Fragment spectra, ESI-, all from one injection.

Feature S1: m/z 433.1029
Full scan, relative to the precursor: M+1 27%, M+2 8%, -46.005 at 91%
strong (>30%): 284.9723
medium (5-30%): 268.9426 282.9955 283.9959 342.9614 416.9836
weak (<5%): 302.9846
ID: Candidate ion formulas, none certain: C15H21N4O9S- (score 0.23, explains 57%). RT = 73 s Energy setting: 30.

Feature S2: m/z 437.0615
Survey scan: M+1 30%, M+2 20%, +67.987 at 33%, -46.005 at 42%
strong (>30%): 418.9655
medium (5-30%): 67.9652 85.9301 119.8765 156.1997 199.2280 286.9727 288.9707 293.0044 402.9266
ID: Reads as inorganic or metal-containing ion. Confidence 0.65. RT = 77 s Energy setting: 30.

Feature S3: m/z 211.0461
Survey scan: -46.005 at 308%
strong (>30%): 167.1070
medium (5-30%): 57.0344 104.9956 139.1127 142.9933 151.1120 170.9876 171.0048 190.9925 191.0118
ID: No annotation. RT = 79 s Energy setting: 30.

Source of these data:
Mass spectrometer: Thermo Q Exactive HF hybrid Orbitrap
Run type: pooled QC
Run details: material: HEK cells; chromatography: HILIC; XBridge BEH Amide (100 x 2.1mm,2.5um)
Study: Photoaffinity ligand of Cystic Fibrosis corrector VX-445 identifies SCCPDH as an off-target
